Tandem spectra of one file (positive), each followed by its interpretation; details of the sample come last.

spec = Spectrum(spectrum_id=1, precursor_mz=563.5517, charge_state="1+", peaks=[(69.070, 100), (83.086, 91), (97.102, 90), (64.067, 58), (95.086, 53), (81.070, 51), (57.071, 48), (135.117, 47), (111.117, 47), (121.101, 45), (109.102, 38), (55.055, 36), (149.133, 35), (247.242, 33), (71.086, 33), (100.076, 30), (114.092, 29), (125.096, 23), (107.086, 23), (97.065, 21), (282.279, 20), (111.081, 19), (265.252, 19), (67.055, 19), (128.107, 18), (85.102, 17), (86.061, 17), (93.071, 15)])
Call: Small ions: 149.133 C11H17+, 128.107 C7H14NO+, 125.096 C8H13O+, 114.092 C6H12NO+, 111.117 C8H15+, 111.081 C7H11O+, 109.102 C8H13+, 107.086 C8H11+, 100.076 C5H10NO+, 97.102 C7H13+, 97.065 C6H9O+, 95.086 C7H11+, 93.071 C7H9+, 86.061 C4H8NO+, 85.102 C6H13+, 83.086 C6H11+, 81.070 C6H9+, 71.086 C5H11+, 69.070 C5H9+, 67.055 C5H7+, 57.071 C4H9+, 55.055 C4H7+. tR 436 s.

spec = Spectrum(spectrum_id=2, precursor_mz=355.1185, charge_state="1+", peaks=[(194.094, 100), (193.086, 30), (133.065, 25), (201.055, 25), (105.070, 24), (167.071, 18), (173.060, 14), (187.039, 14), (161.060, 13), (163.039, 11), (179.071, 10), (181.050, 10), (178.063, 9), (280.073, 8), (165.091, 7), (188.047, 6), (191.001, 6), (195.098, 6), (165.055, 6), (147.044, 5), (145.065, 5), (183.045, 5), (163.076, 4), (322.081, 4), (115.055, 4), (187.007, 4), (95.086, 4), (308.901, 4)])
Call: Small ions: 105.070 C8H9+. tR 431 s.

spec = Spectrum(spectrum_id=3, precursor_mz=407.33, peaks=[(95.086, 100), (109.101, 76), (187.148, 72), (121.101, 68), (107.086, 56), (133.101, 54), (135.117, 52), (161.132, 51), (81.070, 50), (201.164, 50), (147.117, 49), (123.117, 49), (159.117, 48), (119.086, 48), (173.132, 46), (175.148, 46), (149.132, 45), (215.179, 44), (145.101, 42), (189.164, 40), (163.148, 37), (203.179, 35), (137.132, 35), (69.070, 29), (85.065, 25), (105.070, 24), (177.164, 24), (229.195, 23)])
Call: Small ions: 173.132 C13H17+, 163.148 C12H19+, 161.132 C12H17+, 159.117 C12H15+, 149.132 C11H17+, 147.117 C11H15+, 145.101 C11H13+, 137.132 C10H17+, 119.086 C9H11+, 109.101 C8H13+, 107.086 C8H11+, 105.070 C8H9+, 95.086 C7H11+, 85.065 C5H9O+, 81.070 C6H9+, 69.070 C5H9+. tR 428 s.

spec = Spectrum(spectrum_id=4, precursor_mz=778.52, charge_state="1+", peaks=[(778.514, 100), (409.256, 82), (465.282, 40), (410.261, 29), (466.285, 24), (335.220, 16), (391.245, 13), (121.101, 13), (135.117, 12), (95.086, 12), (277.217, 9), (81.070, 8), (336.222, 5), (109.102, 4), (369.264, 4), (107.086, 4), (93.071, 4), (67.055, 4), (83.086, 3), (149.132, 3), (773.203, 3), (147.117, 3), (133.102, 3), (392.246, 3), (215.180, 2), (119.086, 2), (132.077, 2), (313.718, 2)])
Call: Small ions: 109.102 C8H13+, 95.086 C7H11+, 81.070 C6H9+. tR 448 s.

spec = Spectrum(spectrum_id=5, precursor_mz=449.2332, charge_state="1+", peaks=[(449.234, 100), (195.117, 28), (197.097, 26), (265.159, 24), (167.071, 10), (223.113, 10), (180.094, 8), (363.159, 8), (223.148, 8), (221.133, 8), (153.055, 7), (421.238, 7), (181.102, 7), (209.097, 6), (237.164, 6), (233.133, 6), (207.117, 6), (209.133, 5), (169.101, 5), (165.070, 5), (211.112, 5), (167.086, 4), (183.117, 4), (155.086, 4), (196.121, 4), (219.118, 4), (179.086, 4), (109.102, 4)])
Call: Small ions: 169.101 C13H13+, 155.086 C12H11+, 153.055 C8H9O3+, 109.102 C8H13+. tR 430 s.

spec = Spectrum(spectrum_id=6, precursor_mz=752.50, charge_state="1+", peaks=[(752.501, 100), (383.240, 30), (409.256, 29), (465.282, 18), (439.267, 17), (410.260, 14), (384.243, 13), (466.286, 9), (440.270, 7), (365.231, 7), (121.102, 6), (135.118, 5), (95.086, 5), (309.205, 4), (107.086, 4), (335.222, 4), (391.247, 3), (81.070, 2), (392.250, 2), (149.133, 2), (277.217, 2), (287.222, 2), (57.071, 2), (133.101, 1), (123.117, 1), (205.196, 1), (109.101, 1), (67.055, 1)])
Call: Small ions: 149.133 C11H17+, 107.086 C8H11+, 95.086 C7H11+, 81.070 C6H9+. tR 436 s.

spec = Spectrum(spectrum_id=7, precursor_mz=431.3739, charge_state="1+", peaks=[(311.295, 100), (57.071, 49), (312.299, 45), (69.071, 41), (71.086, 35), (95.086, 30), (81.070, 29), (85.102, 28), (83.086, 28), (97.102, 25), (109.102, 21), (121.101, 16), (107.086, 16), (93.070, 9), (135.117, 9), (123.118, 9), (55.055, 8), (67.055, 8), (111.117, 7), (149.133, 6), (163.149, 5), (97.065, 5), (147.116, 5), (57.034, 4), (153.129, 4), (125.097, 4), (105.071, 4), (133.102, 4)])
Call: Small ions: 149.133 C11H17+, 111.117 C8H15+, 109.102 C8H13+, 107.086 C8H11+, 97.102 C7H13+, 95.086 C7H11+, 93.070 C7H9+, 85.102 C6H13+, 83.086 C6H11+, 81.070 C6H9+, 71.086 C5H11+, 69.071 C5H9+, 67.055 C5H7+, 57.071 C4H9+, 55.055 C4H7+. tR 438 s.

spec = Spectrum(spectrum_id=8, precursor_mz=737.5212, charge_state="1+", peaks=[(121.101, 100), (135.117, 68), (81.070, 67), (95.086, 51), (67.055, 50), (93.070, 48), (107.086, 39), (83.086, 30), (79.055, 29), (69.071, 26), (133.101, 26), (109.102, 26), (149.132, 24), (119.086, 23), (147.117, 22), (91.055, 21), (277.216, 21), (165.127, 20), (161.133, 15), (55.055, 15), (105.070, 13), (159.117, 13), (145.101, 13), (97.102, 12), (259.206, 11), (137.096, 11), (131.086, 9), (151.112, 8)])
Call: Small ions: 161.133 C12H17+, 159.117 C12H15+, 151.112 C10H15O+, 149.132 C11H17+, 147.117 C11H15+, 145.101 C11H13+, 137.096 C9H13O+, 131.086 C10H11+, 119.086 C9H11+, 109.102 C8H13+, 107.086 C8H11+, 105.070 C8H9+, 97.102 C7H13+, 95.086 C7H11+, 93.070 C7H9+, 91.055 C7H7+, 83.086 C6H11+, 81.070 C6H9+, 79.055 C6H7+, 69.071 C5H9+, 67.055 C5H7+, 55.055 C4H7+. Often a marker: 91.055 (benzyl or tropylium); isomers are possible. tR 448 s.

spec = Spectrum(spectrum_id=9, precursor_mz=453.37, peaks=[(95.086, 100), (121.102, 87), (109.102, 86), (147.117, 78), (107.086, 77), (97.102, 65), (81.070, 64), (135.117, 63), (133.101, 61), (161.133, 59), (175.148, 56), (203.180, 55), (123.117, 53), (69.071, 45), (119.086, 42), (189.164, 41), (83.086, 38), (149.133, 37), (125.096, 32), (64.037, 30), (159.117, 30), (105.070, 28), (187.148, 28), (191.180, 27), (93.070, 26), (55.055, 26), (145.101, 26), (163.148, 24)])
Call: Small ions: 163.148 C12H19+, 161.133 C12H17+, 159.117 C12H15+, 149.133 C11H17+, 147.117 C11H15+, 145.101 C11H13+, 125.096 C8H13O+, 119.086 C9H11+, 109.102 C8H13+, 107.086 C8H11+, 105.070 C8H9+, 97.102 C7H13+, 95.086 C7H11+, 93.070 C7H9+, 83.086 C6H11+, 81.070 C6H9+, 69.071 C5H9+, 55.055 C4H7+. tR 442 s.

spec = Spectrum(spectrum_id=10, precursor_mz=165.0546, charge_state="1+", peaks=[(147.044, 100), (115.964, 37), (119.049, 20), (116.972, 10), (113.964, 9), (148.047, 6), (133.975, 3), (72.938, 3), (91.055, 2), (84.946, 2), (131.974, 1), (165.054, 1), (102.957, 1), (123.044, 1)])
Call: Unassigned. tR 447 s.

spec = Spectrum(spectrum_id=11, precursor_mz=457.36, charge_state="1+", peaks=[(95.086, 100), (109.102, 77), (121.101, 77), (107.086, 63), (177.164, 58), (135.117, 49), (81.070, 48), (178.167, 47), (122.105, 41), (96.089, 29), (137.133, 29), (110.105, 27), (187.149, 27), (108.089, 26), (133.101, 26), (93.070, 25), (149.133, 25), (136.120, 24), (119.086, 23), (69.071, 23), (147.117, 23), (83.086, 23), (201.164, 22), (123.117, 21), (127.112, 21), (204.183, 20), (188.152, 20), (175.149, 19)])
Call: Small ions: 149.133 C11H17+, 147.117 C11H15+, 137.133 C10H17+, 127.112 C8H15O+, 119.086 C9H11+, 109.102 C8H13+, 107.086 C8H11+, 95.086 C7H11+, 93.070 C7H9+, 83.086 C6H11+, 81.070 C6H9+, 69.071 C5H9+. tR 436 s.

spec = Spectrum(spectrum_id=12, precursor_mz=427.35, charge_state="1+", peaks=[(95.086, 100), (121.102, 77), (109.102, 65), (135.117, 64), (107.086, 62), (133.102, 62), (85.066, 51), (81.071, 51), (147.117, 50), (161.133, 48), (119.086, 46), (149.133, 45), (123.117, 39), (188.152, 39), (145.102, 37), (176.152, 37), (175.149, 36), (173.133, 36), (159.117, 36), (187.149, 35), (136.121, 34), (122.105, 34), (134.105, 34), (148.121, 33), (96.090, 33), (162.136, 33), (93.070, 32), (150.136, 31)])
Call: Small ions: 173.133 C13H17+, 161.133 C12H17+, 159.117 C12H15+, 149.133 C11H17+, 147.117 C11H15+, 145.102 C11H13+, 119.086 C9H11+, 109.102 C8H13+, 107.086 C8H11+, 95.086 C7H11+, 93.070 C7H9+, 85.066 C5H9O+, 81.071 C6H9+. tR 429 s.

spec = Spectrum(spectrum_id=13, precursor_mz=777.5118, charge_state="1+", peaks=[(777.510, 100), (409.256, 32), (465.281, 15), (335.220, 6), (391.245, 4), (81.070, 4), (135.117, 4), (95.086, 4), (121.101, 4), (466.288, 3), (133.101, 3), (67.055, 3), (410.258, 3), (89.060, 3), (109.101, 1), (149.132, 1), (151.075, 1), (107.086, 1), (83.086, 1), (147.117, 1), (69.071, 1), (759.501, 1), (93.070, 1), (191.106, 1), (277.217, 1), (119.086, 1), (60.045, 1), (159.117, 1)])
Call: Small ions: 95.086 C7H11+, 89.060 C4H9O2+, 81.070 C6H9+, 67.055 C5H7+. tR 447 s.

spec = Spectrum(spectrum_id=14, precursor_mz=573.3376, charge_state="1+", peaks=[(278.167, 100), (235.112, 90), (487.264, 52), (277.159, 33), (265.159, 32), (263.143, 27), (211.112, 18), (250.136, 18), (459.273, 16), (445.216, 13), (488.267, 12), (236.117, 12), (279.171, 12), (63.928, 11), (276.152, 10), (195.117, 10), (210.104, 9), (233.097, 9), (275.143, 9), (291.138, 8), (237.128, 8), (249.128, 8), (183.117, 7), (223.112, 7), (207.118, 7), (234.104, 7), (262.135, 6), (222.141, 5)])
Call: Not annotated. tR 443 s.

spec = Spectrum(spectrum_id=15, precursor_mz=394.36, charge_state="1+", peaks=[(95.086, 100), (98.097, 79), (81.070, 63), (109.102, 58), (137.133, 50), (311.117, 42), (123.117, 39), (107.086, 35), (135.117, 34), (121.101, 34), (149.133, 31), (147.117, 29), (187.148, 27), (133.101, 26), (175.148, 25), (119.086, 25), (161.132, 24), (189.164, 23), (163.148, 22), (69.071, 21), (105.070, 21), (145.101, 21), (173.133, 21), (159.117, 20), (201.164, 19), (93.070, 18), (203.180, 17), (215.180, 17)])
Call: Small ions: 173.133 C13H17+, 163.148 C12H19+, 161.132 C12H17+, 159.117 C12H15+, 149.133 C11H17+, 147.117 C11H15+, 145.101 C11H13+, 137.133 C10H17+, 119.086 C9H11+, 109.102 C8H13+, 107.086 C8H11+, 105.070 C8H9+, 98.097 C6H12N+, 95.086 C7H11+, 93.070 C7H9+, 81.070 C6H9+, 69.071 C5H9+. tR 427 s.

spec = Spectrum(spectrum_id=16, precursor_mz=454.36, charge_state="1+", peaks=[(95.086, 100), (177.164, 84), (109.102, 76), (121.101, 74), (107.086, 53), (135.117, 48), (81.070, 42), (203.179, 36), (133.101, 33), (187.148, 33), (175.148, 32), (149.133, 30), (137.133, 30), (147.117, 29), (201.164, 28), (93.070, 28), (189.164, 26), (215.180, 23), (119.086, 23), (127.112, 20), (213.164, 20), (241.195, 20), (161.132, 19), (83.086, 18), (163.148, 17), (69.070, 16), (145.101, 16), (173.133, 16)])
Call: Small ions: 173.133 C13H17+, 163.148 C12H19+, 161.132 C12H17+, 149.133 C11H17+, 147.117 C11H15+, 145.101 C11H13+, 137.133 C10H17+, 119.086 C9H11+, 109.102 C8H13+, 107.086 C8H11+, 95.086 C7H11+, 93.070 C7H9+, 83.086 C6H11+, 81.070 C6H9+, 69.070 C5H9+. tR 438 s.

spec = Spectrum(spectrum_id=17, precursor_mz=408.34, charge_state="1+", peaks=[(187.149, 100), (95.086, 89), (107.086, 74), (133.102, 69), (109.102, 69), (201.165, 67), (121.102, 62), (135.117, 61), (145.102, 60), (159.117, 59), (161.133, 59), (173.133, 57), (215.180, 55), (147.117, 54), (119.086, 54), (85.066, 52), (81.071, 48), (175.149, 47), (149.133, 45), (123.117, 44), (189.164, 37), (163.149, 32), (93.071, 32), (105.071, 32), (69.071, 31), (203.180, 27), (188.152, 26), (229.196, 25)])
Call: Small ions: 173.133 C13H17+, 163.149 C12H19+, 161.133 C12H17+, 159.117 C12H15+, 149.133 C11H17+, 147.117 C11H15+, 145.102 C11H13+, 119.086 C9H11+, 109.102 C8H13+, 107.086 C8H11+, 105.071 C8H9+, 95.086 C7H11+, 93.071 C7H9+, 85.066 C5H9O+, 81.071 C6H9+. tR 429 s.

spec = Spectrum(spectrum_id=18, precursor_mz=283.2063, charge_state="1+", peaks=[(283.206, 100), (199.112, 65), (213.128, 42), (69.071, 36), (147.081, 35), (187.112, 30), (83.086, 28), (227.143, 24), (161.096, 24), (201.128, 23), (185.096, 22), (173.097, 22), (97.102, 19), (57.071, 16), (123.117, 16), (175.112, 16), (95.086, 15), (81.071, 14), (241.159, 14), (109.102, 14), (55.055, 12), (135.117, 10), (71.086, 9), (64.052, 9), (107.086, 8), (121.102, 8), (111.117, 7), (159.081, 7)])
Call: Small ions: 111.117 C8H15+, 109.102 C8H13+, 107.086 C8H11+, 97.102 C7H13+, 95.086 C7H11+, 83.086 C6H11+, 81.071 C6H9+, 71.086 C5H11+, 69.071 C5H9+, 55.055 C4H7+. tR 430 s.

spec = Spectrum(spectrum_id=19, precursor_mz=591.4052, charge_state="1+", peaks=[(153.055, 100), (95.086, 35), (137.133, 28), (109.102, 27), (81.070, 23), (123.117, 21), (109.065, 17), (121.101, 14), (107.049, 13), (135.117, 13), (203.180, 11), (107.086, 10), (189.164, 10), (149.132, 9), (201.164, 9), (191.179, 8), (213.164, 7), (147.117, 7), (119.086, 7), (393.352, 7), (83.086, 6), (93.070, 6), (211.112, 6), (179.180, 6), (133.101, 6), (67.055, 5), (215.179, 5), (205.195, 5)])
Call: Small ions: 149.132 C11H17+, 147.117 C11H15+, 137.133 C10H17+, 119.086 C9H11+, 109.102 C8H13+, 109.065 C7H9O+, 107.086 C8H11+, 107.049 C7H7O+, 95.086 C7H11+, 93.070 C7H9+, 83.086 C6H11+, 81.070 C6H9+, 67.055 C5H7+. tR 449 s.

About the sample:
Species: Euphorbiaceae
MS platform: Q-Exactive Plus
Preparation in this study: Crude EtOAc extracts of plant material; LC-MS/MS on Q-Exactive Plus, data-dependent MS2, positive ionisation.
Setting: New Caledonia
Method: Q-Exactive Plus, ddMS2, positive mode
Material: plant crude extract
Extract: ethyl acetate
Project: New Caledonian Euphorbiaceae part2
Repository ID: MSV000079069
